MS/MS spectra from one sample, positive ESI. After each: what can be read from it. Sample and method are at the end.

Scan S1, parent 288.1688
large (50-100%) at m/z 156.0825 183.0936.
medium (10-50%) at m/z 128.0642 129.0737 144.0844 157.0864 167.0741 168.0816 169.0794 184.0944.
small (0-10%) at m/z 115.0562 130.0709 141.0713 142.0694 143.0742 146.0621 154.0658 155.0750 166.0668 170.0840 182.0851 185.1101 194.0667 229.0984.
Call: Peaks explained: 229.0984 C13H13N2O2+, 183.0936 C12H11N2+, 168.0816 C12H10N+, 156.0825 C11H10N+, 141.0713 C11H9+. Best ion formula, uncertain: C16H22N3O2+. (p = 0.62). Eluted at 176 s.

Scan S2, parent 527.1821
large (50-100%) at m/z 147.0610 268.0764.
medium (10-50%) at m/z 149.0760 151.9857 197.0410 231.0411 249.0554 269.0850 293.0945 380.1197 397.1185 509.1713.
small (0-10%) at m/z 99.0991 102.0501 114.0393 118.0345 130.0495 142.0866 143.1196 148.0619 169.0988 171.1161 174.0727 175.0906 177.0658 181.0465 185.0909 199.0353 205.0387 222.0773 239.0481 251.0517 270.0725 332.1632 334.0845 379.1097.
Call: Main product ions: 397.1185 C16H21N4O6S+, 197.0410 C4H9N2O7+, 149.0760 C5H13N2OS+. C19H35N4O9S2+; most likely C19H34N4O9S2 as [M+H]+. No structure assigned. Likely class: Carboxylic acids and derivatives. (p = 0.88). Eluted at 162 s.
Candidates for C19H34N4O9S2 [M+H]+, with the chance of each: CC(C)(CO)C(O)C(=O)NCCC(=O)NCCSSCC(NC(=O)CCC(N)C(=O)O)C(=O)O (in silico), p=0.21; not listed, p=0.79

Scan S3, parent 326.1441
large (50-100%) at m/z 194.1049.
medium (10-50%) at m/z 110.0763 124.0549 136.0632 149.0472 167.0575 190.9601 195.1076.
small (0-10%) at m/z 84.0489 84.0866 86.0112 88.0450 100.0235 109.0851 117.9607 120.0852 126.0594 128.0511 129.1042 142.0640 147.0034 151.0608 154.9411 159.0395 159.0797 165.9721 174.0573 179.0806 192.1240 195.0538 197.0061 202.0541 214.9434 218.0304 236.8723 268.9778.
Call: Peaks explained: 194.1049 C8H12N5O+, 167.0575 C6H7N4O2+, 136.0632 C5H6N5+. C13H20N5O5+; most likely C13H19N5O5 as [M+H]+. No structure assigned. Likely class: Purine nucleosides. (p = 0.81). Eluted at 126 s.

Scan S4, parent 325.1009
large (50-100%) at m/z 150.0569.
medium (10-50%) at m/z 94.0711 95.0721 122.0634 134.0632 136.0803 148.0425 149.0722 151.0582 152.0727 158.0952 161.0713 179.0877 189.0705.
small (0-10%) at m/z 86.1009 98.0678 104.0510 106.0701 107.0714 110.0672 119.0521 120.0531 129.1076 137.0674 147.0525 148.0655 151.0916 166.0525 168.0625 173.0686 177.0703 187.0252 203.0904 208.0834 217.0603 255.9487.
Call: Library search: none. Formula: undetermined. Precursor loses C6H8O6 to 149.0722. By mass alone: 107.0714 C4H11O3+, 104.0510 C7H6N+. Eluted at 155 s.

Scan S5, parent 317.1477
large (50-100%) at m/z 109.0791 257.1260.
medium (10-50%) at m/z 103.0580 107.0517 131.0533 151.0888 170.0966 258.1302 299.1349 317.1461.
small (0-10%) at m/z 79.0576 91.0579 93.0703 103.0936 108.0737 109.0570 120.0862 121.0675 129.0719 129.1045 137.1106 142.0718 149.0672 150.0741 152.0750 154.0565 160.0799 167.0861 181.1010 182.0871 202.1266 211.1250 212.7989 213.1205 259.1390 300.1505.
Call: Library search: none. Formula: undetermined. By mass alone: 93.0703 C7H9+. Eluted at 193 s.

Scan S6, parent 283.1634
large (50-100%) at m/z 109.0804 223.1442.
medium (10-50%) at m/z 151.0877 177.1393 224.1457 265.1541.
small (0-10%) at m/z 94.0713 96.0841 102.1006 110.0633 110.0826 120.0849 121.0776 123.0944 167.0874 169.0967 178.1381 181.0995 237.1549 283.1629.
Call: Main product ions: 223.1442 C12H19N2O2+, 177.1393 C11H17N2+. Best ion formula, uncertain: C14H23N2O4+. (p = 0.53). Eluted at 190 s.

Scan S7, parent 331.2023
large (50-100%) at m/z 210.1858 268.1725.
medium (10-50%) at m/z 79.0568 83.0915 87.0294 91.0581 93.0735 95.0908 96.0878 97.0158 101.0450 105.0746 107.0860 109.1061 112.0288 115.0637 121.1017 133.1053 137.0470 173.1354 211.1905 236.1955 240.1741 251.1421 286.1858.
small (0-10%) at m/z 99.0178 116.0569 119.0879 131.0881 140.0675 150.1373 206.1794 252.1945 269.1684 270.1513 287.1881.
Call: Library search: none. Formula: undetermined. Precursor loses CH3NO to 286.1858. By mass alone: 121.1017 C9H13+, 107.0860 C8H11+. Eluted at 256 s.

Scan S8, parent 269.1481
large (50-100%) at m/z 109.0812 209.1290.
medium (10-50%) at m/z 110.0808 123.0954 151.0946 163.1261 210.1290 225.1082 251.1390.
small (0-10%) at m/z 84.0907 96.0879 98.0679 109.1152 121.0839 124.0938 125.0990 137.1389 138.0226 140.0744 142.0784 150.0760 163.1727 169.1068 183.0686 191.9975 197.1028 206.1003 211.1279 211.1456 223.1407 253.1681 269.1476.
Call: Fragments: 251.1390 C13H19N2O3+, 211.1456 C11H19N2O2+, 209.1290 C11H17N2O2+, 150.0760 C5H12NO4+. Best ion formula, uncertain: C13H21N2O4+. Some main peaks are unassigned, so the spectrum may be mixed. Eluted at 167 s.

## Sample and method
Sample origin: Mus musculus
MS platform: maXis 4G
Study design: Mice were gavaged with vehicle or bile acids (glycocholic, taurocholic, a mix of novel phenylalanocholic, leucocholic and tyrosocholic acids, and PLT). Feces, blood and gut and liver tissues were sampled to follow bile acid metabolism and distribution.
Sample metadata: extract: methanol-water (7:3); treatment: taurocholic acid gavage; material: ileum
Dataset: Bile acids gavage experiment
